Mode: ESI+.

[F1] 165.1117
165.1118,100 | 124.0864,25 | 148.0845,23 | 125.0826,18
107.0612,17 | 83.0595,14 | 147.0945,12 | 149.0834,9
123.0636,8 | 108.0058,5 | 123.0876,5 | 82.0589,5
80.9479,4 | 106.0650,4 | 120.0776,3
Ion formula probably C6H14N4Na+. This spectrum alone may not be enough to confirm it. Eluted at 10.0 min.

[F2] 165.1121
165.1121,100 <precursor> | 148.0853,41 <C8H10N3+ (NH3 lost)> | 124.0895,30 | 125.0818,21 <C5H9N4+ (C3H4 lost)>
84.0436,9 | 147.0976,6 | 107.0594,6 <C6H7N2+ (C2H6N2 lost)> | 136.0517,6
149.0480,6 | 82.0647,5 <C5H8N+ (C3H5N3 lost)> | 149.1203,5 | 123.0632,5
127.0482,5 | 120.0709,4 | 81.0325,4 | 109.0756,4 <C6H9N2+ (C2H4N2 lost)>
150.0894,3 | 123.0906,3 <C7H11N2+ (CH2N2 lost)>
Ion formula probably C8H13N4+. This scan alone may not settle the call. Estimated probability 0.90. Eluted at 10.0 min.

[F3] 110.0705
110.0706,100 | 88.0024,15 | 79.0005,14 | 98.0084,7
Ion formula C5H8N3+; adduct and structure open. This scan alone may not settle the call. Eluted at 10.0 min.

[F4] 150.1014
150.1026,100 <precursor> | 133.0753,26 <C8H9N2+ (NH3 lost)> | 80.9474,23 | 110.0840,15
109.0641,14 <C5H7N3+•> | 93.0446,13 <C5H5N2+ (C3H7N lost)> | 111.0577,13 | 119.0614,8
107.0598,8 <C6H7N2+ (C2H5N lost)> | 108.8939,8 | 109.1018,7 | 95.0596,7 <C5H7N2+ (C3H5N lost)>
134.0750,6 | 92.0486,5 <C6H6N+ (C2H6N2 lost)>
Likely formula C8H11N3 ([M+H]+, ion C8H12N3+). This scan alone may not settle the call. Estimated probability 0.80. Eluted at 10.0 min.
Ranked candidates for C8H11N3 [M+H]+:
8% Cyprodinil-TP CGA 249287, Cc1cc(C2CC2)nc(N)n1
6% 4,5-dimethyl-6,7-dihydro-5H-pyrrolo[3,4-d]pyrimidine, Cc1ncnc2c1C(C)NC2
3% 3-imino-4,5,6,7-tetrahydroisoindol-1-amine, N=C1N=C(N)C2=C1CCCC2
83% not listed

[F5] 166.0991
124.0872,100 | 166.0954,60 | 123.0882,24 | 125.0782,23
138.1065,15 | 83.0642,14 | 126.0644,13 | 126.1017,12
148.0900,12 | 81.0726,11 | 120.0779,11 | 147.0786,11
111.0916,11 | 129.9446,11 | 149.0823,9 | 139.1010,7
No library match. No confident formula. Losses from the precursor: C2H2O to 124.0872. By mass alone: 111.0916 C6H11N2+. Eluted at 9.7 min.

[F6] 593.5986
310.3108,100 <C20H40NO+> | 327.3337,47 <C20H43N2O+> | 593.5962,30 <precursor> | 309.3218,19
311.3124,16 | 328.3362,10 | 591.3179,4 | 299.3025,4
312.3200,3 | 267.0800,3 | 330.9612,3 | 471.9547,2
149.0453,2 | 284.8258,2 | 310.2525,2 | 401.1757,2
Tentatively CCCCCCCCCCCCCCCCCC(=O)NCCNC(=O)CCCCCCCCCCCCCCCCC or a related isomer (C38H76N2O2, [M+H]+). Class: Fatty Acyls. This scan alone may not settle the call. Estimated probability 0.61. Eluted at 9.8 min.
Ranked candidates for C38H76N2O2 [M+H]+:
61% CCCCCCCCCCCCCCCCCC(=O)NCCNC(=O)CCCCCCCCCCCCCCCCC
39% not listed

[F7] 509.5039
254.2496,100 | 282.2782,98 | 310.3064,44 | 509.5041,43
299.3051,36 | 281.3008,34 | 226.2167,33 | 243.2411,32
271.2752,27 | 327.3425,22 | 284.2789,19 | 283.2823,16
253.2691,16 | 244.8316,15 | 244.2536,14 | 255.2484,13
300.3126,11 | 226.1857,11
Ion formula C32H65N2O2+; adduct and structure open. This scan alone may not settle the call. Eluted at 9.3 min.

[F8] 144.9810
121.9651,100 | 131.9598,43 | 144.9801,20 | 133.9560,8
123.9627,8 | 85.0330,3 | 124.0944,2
Reads as inorganic or metal-containing ion. Estimated probability 0.80. Eluted at 9.8 min.

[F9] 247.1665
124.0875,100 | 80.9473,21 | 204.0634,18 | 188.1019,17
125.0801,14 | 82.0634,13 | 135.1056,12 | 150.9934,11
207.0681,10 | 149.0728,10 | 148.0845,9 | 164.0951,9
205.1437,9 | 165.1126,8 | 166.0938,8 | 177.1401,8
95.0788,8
Ion formula probably C12H19N6+. This scan alone may not settle the call. Eluted at 9.9 min.

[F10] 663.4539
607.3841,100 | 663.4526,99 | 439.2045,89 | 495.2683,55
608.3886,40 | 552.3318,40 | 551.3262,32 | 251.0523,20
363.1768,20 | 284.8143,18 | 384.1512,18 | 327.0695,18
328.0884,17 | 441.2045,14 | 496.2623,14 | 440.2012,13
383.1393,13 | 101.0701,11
Ion formula C42H64O4P+; adduct and structure open. Eluted at 9.6 min.

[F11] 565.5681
310.3105,100 <C20H40NO+> | 282.2790,90 <C18H36NO+> | 565.5656,59 <precursor> | 299.3052,48 <C18H39N2O+>
327.3355,40 <C20H43N2O+> | 281.2955,27 <C18H37N2+> | 309.3247,23 <C20H41N2+> | 311.3130,16
283.2821,15 | 328.3421,9 | 300.3048,6 | 262.9378,3
563.3207,3 | 310.1566,3 | 563.5897,3 | 81.0760,2
421.2502,2 | 464.3779,2
[M+H]+ of C36H72N2O2; probably N-[2-(hexadecanoylamino)ethyl]octadecanamide, CCCCCCCCCCCCCCCCCC(=O)NCCNC(=O)CCCCCCCCCCCCCCC or a near isomer. Estimated probability 0.72. Eluted at 9.5 min.
Ranked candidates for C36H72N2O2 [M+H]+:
72% N-[2-(hexadecanoylamino)ethyl]octadecanamide, CCCCCCCCCCCCCCCCCC(=O)NCCNC(=O)CCCCCCCCCCCCCCC
28% not listed

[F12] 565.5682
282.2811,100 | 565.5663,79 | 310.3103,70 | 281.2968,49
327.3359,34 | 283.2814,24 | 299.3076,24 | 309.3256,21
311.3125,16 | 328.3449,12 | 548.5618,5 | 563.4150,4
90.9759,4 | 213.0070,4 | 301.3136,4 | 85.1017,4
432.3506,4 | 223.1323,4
Ion formula C36H73N2O2+; adduct and structure open. This scan alone may not settle the call. Eluted at 9.5 min.

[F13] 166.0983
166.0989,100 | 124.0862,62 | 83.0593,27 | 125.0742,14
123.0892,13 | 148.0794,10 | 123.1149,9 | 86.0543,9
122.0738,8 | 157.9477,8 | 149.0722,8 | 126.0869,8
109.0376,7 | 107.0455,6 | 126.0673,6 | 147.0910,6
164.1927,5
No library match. Formula candidates: C8H12N3O+ (score 0.15, explains 24%). Losses from the precursor: NH3 to 149.0722. Eluted at 9.7 min.

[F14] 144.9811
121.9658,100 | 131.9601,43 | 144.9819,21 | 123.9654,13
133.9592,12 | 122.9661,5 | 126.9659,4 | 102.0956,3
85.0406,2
Reads as inorganic or metal-containing ion. Estimated probability 0.80. Eluted at 9.8 min.

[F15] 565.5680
310.3107,100 <C20H40NO+> | 282.2787,91 <C18H36NO+> | 565.5675,90 <precursor> | 299.3061,62 <C18H39N2O+>
327.3364,55 <C20H43N2O+> | 309.3263,36 <C20H41N2+> | 281.2940,30 <C18H37N2+> | 283.2821,24
311.3130,17 | 328.3399,11 | 300.3072,8 | 312.3195,4
[M+H]+ of C36H72N2O2; probably N-[2-(hexadecanoylamino)ethyl]octadecanamide, CCCCCCCCCCCCCCCCCC(=O)NCCNC(=O)CCCCCCCCCCCCCCC or a near isomer. Estimated probability 0.73. Eluted at 9.5 min.
Ranked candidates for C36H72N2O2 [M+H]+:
73% N-[2-(hexadecanoylamino)ethyl]octadecanamide, CCCCCCCCCCCCCCCCCC(=O)NCCNC(=O)CCCCCCCCCCCCCCC
27% not listed

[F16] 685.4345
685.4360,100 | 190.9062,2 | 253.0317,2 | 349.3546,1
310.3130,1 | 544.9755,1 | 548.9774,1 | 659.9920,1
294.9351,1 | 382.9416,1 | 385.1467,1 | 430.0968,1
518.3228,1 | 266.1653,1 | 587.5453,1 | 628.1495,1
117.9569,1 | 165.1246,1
Ion formula probably C42H63NaO4P+. This scan alone may not settle the call. Eluted at 9.6 min.

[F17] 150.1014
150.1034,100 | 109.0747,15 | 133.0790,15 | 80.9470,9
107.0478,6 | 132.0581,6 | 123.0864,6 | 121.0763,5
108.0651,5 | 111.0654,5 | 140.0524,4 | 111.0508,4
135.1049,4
Ion formula probably C8H12N3+. This scan alone may not settle the call. Eluted at 9.9 min.

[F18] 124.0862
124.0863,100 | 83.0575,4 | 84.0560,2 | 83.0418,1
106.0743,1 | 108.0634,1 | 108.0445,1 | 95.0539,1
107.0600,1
Ion formula probably C6H10N3+. Eluted at 9.5 min.

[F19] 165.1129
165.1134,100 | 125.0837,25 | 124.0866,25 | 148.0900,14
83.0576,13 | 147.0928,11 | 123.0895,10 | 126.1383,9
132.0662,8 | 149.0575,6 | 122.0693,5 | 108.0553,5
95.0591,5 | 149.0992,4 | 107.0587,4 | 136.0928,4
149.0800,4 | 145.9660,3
Ion formula C8H13N4+; adduct and structure open. This scan alone may not settle the call. Eluted at 9.9 min.

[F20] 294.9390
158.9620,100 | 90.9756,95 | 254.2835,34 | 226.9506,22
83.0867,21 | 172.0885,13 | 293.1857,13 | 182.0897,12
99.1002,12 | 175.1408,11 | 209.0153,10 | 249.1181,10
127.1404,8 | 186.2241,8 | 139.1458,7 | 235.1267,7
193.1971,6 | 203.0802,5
Reads as inorganic or metal-containing ion. Estimated probability 0.80. Eluted at 10.0 min.

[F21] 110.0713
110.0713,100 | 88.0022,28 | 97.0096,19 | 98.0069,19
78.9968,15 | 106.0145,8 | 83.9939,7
Likely formula C5H7N3 ([M+H]+, ion C5H8N3+). Eluted at 9.5 min.

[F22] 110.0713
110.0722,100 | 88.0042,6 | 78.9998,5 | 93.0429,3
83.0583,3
Likely formula C5H7N3 ([M+H]+, ion C5H8N3+). Eluted at 10.0 min.

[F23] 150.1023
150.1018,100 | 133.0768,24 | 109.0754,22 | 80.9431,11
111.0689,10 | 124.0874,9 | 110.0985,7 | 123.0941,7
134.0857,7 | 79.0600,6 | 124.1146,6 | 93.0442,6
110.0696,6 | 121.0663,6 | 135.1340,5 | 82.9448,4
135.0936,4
Ion formula C8H12N3+; adduct and structure open. Eluted at 10.0 min.

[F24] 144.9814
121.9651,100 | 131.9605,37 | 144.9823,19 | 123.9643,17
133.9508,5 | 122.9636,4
Reads as inorganic or metal-containing ion. Estimated probability 0.80. Eluted at 9.8 min.

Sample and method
Organism listed for the study: Homo sapiens
Acquired on: maXis
This injection: medium: reinforced clostridial medium; method: C18 reverse phase, positive ESI, maXis Impact HD; strain: Klebsiella pneumoniae subsp. pneumoniae WGLW3; setting: aerobic; material: culture supernatant; extract: SPE, 100% methanol elution
Title: HMP cultures full set
Repository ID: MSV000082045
